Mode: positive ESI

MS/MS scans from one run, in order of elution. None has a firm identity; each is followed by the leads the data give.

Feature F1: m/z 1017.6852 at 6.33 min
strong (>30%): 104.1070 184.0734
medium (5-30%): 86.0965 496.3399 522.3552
Small ions: 104.1070 C5H14NO+, 86.0965 C5H12N+. Often a marker: 104.1070 (choline); isomers are possible. Formula: undetermined. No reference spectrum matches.

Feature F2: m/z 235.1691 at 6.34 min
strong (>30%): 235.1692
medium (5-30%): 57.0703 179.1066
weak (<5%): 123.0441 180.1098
Neutral losses: C4H8 to 179.1066. Likely 3,5-Ditert-butyl-4-hydroxybenzaldehyde, CC(C)(C)c1cc(C=O)cc(C(C)(C)C)c1O (C15H22O2, [M+H]+). Estimated probability 0.77.
Ranked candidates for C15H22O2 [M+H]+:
3,5-Ditert-butyl-4-hydroxybenzaldehyde, CC(C)(C)c1cc(C=O)cc(C(C)(C)C)c1O (0.77)
3,5-Di-tert-butylsalicylaldehyde, CC(C)(C)c1cc(C=O)c(O)c(C(C)(C)C)c1 (0.06)
not listed (0.17)

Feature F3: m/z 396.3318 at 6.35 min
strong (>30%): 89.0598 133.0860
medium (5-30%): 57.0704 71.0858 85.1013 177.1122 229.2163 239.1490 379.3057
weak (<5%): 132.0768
Neutral losses: NH3 to 379.3057. Peaks explained: 133.0860 C6H13O3+, 89.0598 C4H9O2+. [M+NH4]+ of C20H42O6; a weak lead is 2-[2-[2-[2-(2-decoxyethoxy)ethoxy]ethoxy]ethoxy]ethanol, CCCCCCCCCCOCCOCCOCCOCCOCCO or something close to it. Class: Organooxygen compounds. Estimated probability 0.53.
Ranked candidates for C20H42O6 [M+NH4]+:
2-[2-[2-[2-(2-decoxyethoxy)ethoxy]ethoxy]ethoxy]ethanol, CCCCCCCCCCOCCOCCOCCOCCOCCO (0.53)
CCCCC(C)CCCCOCCOCCOCCOCCOCCO (0.06)
CCCCCCC(C)CCOCCOCCOCCOCCOCCO (0.05)
CC(C)CCCCCCCOCCOCCOCCOCCOCCO (0.04)
CCCCCC(C)CCCOCCOCCOCCOCCOCCO (0.04)
not listed (0.28)

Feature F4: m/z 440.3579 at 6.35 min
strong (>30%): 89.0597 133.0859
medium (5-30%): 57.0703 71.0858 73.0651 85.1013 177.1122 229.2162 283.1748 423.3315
Neutral losses: NH3 to 423.3315. Fragments: 133.0859 C6H13O3+, 89.0597 C4H9O2+, 85.1013 C6H13+. [M+NH4]+ of C22H46O7; a weak lead is CCCCCCCCCCOCCOCCOCCOCCOCCOCCO or something close to it. Estimated probability 0.64.
Ranked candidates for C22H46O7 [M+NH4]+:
CCCCCCCCCCOCCOCCOCCOCCOCCOCCO (0.64)
CC(C)CCCCCCCOCCOCCOCCOCCOCCOCCO (0.06)
not listed (0.30)

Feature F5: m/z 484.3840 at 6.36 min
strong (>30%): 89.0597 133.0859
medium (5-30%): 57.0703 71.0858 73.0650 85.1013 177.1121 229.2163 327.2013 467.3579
Neutral losses: NH3 to 467.3579. Fragment formulas: 177.1121 C8H17O4+, 133.0859 C6H13O3+, 89.0597 C4H9O2+, 85.1013 C6H13+, 71.0858 C5H11+, 57.0703 C4H9+. [M+NH4]+ of C24H50O8; a weak lead is CCCCCCCCCCOCCOCCOCCOCCOCCOCCOCCO or something close to it. Estimated probability 0.68.
Ranked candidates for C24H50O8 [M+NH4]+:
CCCCCCCCCCOCCOCCOCCOCCOCCOCCOCCO (0.68)
not listed (0.32)

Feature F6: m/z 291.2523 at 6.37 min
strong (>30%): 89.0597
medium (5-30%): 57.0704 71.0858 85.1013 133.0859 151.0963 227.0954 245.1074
Fragment formulas: 151.0963 C6H15O4+, 85.1013 C6H13+, 71.0858 C5H11+, 57.0704 C4H9+. Likely 2-[2-(2-decoxyethoxy)ethoxy]ethanol, CCCCCCCCCCOCCOCCOCCO or a close isomer (C16H34O4, [M+H]+). Estimated probability 0.73.
Ranked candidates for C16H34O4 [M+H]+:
2-[2-(2-decoxyethoxy)ethoxy]ethanol, CCCCCCCCCCOCCOCCOCCO (0.73)
not listed (0.27)

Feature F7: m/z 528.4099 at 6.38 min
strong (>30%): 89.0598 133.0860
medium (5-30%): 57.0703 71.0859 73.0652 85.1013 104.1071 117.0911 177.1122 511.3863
Assigned ions: 177.1122 C8H17O4+, 133.0860 C6H13O3+, 89.0598 C4H9O2+, 85.1013 C6H13+, 71.0859 C5H11+, 57.0703 C4H9+. Likely CCCCCCCCCCOCCOCCOCCOCCOCCOCCOCCOCCO or a close isomer (C26H54O9, [M+NH4]+). Estimated probability 0.71.
Ranked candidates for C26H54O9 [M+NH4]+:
CCCCCCCCCCOCCOCCOCCOCCOCCOCCOCCOCCO (0.71)
not listed (0.29)

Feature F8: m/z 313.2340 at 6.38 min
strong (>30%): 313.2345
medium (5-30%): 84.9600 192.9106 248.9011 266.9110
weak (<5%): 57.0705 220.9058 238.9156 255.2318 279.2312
Composition C16H34NaO4+; not identified further. This ion alone may not settle the call.

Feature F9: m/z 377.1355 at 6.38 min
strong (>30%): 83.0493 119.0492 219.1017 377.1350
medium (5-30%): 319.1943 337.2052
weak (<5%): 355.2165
Assigned ions: 219.1017 C13H15O3+, 119.0492 C8H7O+, 83.0493 C5H7O+. Best ion formula, uncertain: C21H22NaO5+. Estimated probability 0.59.

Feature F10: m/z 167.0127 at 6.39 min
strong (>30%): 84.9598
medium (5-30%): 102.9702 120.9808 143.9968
Likely inorganic or metal-containing ion. Estimated probability 0.80.

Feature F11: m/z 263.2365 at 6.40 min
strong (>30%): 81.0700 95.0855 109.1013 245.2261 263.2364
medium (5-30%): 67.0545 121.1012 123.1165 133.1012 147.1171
Neutral losses: H2O to 245.2261. Peaks explained: 245.2261 C18H29+, 109.1013 C8H13+, 95.0855 C7H11+, 81.0700 C6H9+. Composition C18H31O+; not identified further. Estimated probability 1.00.

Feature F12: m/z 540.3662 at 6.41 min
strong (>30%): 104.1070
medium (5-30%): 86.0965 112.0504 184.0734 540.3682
Fragment formulas: 184.0734 C5H15NO4P+, 104.1070 C5H14NO+, 86.0965 C5H12N+. Tentatively the lipid LPC 18:0;O (C26H54NO8P, [M+H]+). Estimated probability 0.82.

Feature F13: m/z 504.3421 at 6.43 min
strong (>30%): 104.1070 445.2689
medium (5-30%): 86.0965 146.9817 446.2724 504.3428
Neutral losses: C3H9N to 445.2689. Assigned ions: 445.2689 C21H43NaO6P+, 146.9817 C2H5NaO4P+, 104.1070 C5H14NO+, 86.0965 C5H12N+. Tentatively the lipid LPC O-16:0 (C24H52NO6P, [M+Na]+). Estimated probability 0.64.

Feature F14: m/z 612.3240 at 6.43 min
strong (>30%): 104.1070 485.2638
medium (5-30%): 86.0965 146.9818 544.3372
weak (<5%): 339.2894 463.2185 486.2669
Small ions: 104.1070 C5H14NO+, 86.0965 C5H12N+. Often a marker: 104.1070 (choline); isomers are possible. Formula: undetermined. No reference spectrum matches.

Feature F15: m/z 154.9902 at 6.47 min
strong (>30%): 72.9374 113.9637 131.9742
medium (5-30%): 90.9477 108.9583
Likely inorganic or metal-containing ion. Estimated probability 0.80.

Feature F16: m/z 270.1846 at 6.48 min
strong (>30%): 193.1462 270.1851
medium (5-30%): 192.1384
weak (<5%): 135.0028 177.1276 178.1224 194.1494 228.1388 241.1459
Neutral losses: C6H6 to 192.1384. Best ion formula, uncertain: C18H24NO+. This scan alone may not settle the call. Estimated probability 0.81.

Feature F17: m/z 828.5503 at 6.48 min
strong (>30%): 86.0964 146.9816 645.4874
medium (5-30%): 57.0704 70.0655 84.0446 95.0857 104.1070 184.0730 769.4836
Assigned ions: 146.9816 C2H5NaO4P+, 95.0857 C7H11+, 86.0964 C5H12N+, 84.0446 C4H6NO+, 70.0655 C4H8N+, 57.0704 C4H9+. Probably PC 38:6, C46H80NO8P, as [M+Na]+. Estimated probability 0.87.

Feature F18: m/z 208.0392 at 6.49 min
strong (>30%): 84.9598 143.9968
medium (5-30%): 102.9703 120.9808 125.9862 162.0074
Probably not a sample metabolite as such: calcium adduct ion, CaC7H10N3O2+. Estimated probability 0.80.

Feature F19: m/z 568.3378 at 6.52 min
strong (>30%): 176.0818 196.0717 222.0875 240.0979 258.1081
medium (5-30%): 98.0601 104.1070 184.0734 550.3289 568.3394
Neutral losses: H2O to 550.3289. Best ion formula, uncertain: C30H51NO7P+. This scan alone may not settle the call.

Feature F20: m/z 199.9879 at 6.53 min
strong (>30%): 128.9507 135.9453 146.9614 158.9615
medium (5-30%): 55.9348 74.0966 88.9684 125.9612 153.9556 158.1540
Likely inorganic or metal-containing ion. Estimated probability 0.80.

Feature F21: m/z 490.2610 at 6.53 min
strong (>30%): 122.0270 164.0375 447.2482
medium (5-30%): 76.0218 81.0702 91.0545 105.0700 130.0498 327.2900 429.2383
Small ions: 130.0498 C5H8NO3+, 105.0700 C8H9+, 91.0545 C7H7+, 81.0702 C6H9+. Formula: undetermined. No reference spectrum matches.

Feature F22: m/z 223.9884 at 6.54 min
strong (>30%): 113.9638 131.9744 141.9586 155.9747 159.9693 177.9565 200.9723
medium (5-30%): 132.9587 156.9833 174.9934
Likely inorganic or metal-containing ion. Estimated probability 0.80.

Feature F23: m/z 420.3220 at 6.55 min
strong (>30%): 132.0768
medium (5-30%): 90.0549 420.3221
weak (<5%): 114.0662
Ranked ion formulas (unconfirmed): C24H42N3O3+ 0.81. The first would be C24H41N3O3 as [M+H]+. If C24H42N3O3+: main product ions: 132.0768 C4H10N3O2+, 114.0662 C4H8N3O+, 90.0549 C3H8NO2+. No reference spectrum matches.

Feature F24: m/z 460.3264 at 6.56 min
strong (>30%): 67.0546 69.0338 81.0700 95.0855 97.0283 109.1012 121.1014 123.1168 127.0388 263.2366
Main product ions: 263.2366 C18H31O+, 95.0855 C7H11+. Tentatively the lipid FA 18:2 ester of glucose (C24H42O7, [M+NH4]+). Estimated probability 0.51.

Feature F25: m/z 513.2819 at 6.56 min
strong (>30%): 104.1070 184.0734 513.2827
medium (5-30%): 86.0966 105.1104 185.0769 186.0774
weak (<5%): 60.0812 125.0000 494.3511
Small ions: 104.1070 C5H14NO+, 86.0966 C5H12N+, 60.0812 C3H10N+. Often a marker: 104.1070 (choline); isomers are possible. Formula: undetermined. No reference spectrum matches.

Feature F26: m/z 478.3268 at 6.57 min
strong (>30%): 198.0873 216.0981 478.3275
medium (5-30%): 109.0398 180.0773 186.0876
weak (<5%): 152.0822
Ranked ion formulas (unconfirmed): C26H44N3O5+ 0.84. The first would be C26H43N3O5 as [M+H]+. If C26H44N3O5+: assigned ions: 216.0981 C8H14N3O4+, 198.0873 C8H12N3O3+, 186.0876 C7H12N3O3+, 180.0773 C8H10N3O2+. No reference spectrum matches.

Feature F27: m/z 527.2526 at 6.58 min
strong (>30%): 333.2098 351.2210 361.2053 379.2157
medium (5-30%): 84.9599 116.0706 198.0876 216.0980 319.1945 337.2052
Neutral losses: C6H8O6 to 351.2210. Small ions: 116.0706 C5H10NO2+. Formula: undetermined. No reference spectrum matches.

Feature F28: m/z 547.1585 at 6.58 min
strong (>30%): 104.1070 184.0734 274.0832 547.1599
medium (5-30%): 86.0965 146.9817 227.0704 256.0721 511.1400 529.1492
Neutral losses: H2O to 529.1492. Small ions: 104.1070 C5H14NO+, 86.0965 C5H12N+. Often a marker: 104.1070 (choline); isomers are possible. Formula: undetermined. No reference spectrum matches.

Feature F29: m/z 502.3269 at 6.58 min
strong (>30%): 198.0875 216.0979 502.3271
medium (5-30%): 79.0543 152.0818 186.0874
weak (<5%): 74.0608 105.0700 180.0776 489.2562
Composition C24H50NNaO6P+; not identified further. This scan alone may not settle the call.

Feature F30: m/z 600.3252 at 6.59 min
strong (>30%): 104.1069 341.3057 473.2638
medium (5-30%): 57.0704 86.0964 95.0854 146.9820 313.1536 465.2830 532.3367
Small ions: 104.1069 C5H14NO+, 95.0854 C7H11+, 86.0964 C5H12N+, 57.0704 C4H9+. Often a marker: 104.1069 (choline); isomers are possible. Formula: undetermined. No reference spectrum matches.

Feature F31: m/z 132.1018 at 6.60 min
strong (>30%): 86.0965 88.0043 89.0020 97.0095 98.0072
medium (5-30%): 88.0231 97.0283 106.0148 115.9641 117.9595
Neutral losses: CH2O2 to 86.0965. Composition C6H14NO2+; not identified further. Some main peaks are unassigned, so the spectrum may be mixed.

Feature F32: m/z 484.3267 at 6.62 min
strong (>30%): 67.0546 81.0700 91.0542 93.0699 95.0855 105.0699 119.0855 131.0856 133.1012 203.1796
Fragments: 133.1012 C10H13+, 131.0856 C10H11+, 119.0855 C9H11+, 81.0700 C6H9+. C26H46NO7+; most likely C26H42O7 as [M+NH4]+. No structure assigned. Estimated probability 0.87.

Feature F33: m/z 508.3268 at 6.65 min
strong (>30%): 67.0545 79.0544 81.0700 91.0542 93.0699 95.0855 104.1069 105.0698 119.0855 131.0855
Main product ions: 131.0855 C10H11+, 104.1069 C5H14NO+, 93.0699 C7H9+. Best ion formula, uncertain: C28H46NO7+. Estimated probability 0.89.

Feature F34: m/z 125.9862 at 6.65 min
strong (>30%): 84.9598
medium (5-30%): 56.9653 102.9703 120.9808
Probably not a sample metabolite as such: calcium adduct ion, CaC3H4NO2+. Estimated probability 0.65.
